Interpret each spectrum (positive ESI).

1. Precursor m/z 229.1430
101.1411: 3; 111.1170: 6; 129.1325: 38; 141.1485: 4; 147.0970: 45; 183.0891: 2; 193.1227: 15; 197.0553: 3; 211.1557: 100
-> Ion formula probably C12H21O4+. This scan alone may not settle the call. Some main peaks are unassigned, so the spectrum may be mixed. Retention time: 462 s.

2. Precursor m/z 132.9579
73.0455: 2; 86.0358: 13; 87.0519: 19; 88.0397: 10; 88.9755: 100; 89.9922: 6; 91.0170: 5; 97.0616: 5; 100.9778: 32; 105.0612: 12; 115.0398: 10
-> Likely inorganic or metal-containing ion. This scan alone may not settle the call. Retention time: 463 s.

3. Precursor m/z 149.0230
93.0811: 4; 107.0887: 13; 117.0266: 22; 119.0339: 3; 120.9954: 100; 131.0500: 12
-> Ion formula probably C8H5O3+. This scan alone may not settle the call. Some main peaks are unassigned, so the spectrum may be mixed. Retention time: 463 s.

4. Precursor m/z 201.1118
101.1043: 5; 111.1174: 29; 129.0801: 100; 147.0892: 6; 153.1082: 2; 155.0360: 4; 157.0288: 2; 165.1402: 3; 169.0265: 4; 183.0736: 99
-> Ion formula probably C10H17O4+. This scan alone may not settle the call. Some main peaks are unassigned, so the spectrum may be mixed. Retention time: 463 s.

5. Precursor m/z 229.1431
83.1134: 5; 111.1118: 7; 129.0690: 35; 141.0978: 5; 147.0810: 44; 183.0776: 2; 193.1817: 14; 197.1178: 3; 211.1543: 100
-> Ion formula probably C12H21O4+. This scan alone may not settle the call. Some main peaks are unassigned, so the spectrum may be mixed. Retention time: 464 s.

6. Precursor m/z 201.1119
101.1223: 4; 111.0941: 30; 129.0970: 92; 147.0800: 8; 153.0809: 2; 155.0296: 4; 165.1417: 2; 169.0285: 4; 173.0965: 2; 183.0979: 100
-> Ion formula probably C10H17O4+. This scan alone may not settle the call. Some main peaks are unassigned, so the spectrum may be mixed. Retention time: 464 s.

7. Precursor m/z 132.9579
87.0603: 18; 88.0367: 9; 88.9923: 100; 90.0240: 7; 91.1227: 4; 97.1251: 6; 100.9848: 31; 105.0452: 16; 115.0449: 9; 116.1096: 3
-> Likely inorganic or metal-containing ion. This scan alone may not settle the call. Retention time: 464 s.

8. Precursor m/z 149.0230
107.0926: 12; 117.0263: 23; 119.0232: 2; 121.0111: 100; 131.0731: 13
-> Ion formula probably C8H5O3+. This scan alone may not settle the call. Some main peaks are unassigned, so the spectrum may be mixed. Retention time: 464 s.

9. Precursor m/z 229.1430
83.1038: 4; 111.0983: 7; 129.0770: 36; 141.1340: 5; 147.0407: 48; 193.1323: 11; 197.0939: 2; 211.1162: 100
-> The ion is C12H21O4+. This scan alone may not settle the call. Some main peaks are unassigned, so the spectrum may be mixed. Retention time: 465 s.

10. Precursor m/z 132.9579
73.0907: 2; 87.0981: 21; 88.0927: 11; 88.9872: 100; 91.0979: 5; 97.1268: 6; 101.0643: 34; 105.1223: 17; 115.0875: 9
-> Likely inorganic or metal-containing ion. This scan alone may not settle the call. Retention time: 465 s.

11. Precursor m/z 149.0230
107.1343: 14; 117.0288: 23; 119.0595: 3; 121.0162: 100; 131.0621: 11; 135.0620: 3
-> Ion formula probably C8H5O3+. This scan alone may not settle the call. Some main peaks are unassigned, so the spectrum may be mixed. Retention time: 465 s.

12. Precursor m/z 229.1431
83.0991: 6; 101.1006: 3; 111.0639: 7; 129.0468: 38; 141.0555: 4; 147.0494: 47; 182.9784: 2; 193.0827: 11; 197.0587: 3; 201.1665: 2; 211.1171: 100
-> Ion formula probably C12H21O4+. This scan alone may not settle the call. Some main peaks are unassigned, so the spectrum may be mixed. Retention time: 466 s.

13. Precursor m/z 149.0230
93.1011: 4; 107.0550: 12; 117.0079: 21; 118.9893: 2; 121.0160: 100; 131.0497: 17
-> Ion formula probably C8H5O3+. This scan alone may not settle the call. Some main peaks are unassigned, so the spectrum may be mixed. Retention time: 466 s.

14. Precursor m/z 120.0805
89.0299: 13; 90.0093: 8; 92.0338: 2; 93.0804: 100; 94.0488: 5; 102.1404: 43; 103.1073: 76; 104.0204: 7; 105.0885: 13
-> Ion formula probably C8H10N+. This scan alone may not settle the call. Some main peaks are unassigned, so the spectrum may be mixed. Retention time: 467 s.

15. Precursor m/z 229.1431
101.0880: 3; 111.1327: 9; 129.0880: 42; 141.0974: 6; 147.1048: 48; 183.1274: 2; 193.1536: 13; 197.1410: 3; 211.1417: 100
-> Ion formula probably C12H21O4+. This scan alone may not settle the call. Some main peaks are unassigned, so the spectrum may be mixed. Retention time: 467 s.

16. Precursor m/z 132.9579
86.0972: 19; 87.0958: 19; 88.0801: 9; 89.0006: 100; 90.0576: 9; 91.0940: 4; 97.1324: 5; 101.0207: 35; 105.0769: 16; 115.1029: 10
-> Likely inorganic or metal-containing ion. This scan alone may not settle the call. Retention time: 467 s.

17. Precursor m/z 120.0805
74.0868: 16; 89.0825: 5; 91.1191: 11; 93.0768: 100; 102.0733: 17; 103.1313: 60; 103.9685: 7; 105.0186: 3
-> Ion formula probably C8H10N+. This scan alone may not settle the call. Some main peaks are unassigned, so the spectrum may be mixed. Retention time: 468 s.

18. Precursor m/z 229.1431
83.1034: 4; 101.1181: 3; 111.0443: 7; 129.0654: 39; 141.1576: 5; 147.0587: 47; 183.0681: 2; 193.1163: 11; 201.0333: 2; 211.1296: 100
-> The ion is C12H21O4+. This scan alone may not settle the call. Retention time: 468 s.

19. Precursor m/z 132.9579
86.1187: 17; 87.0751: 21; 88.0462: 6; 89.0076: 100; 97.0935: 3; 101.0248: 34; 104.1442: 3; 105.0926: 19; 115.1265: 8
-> Likely inorganic or metal-containing ion. This scan alone may not settle the call. Retention time: 468 s.

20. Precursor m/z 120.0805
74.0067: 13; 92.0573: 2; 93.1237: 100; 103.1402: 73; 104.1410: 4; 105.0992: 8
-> Ion formula probably C8H10N+. This scan alone may not settle the call. Some main peaks are unassigned, so the spectrum may be mixed. Retention time: 469 s.

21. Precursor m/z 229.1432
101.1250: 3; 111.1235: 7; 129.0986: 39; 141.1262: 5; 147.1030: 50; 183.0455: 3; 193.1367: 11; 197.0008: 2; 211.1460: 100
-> Ion formula probably C12H21O4+. This scan alone may not settle the call. Some main peaks are unassigned, so the spectrum may be mixed. Retention time: 469 s.

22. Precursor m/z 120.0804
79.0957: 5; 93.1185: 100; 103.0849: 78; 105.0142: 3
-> Ion formula probably C8H10N+. This scan alone may not settle the call. Some main peaks are unassigned, so the spectrum may be mixed. Retention time: 470 s.

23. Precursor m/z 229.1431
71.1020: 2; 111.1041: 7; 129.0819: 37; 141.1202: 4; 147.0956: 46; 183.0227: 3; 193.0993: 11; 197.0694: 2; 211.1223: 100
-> Ion formula probably C12H21O4+. This scan alone may not settle the call. Some main peaks are unassigned, so the spectrum may be mixed. Retention time: 470 s.

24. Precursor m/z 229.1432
101.0940: 3; 111.0757: 6; 129.1068: 35; 141.1328: 5; 147.0631: 43; 183.0787: 2; 193.1099: 11; 196.9729: 3; 211.1325: 100 (C12H19O3+ (H2O lost))
-> Ion formula probably C12H21O4+. This scan alone may not settle the call. Retention time: 471 s.

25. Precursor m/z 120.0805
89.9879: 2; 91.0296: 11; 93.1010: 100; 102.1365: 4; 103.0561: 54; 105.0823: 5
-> The ion is C8H10N+. This scan alone may not settle the call. Some main peaks are unassigned, so the spectrum may be mixed. Retention time: 472 s.

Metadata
Organism or sample type: Homo sapiens
Instrument: LTQ Orbitrap Velos (Thermo Scientific)
Material: maternal plasma
Dataset: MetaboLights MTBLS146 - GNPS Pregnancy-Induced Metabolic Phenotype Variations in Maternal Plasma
Tags: Homo sapiens
Repository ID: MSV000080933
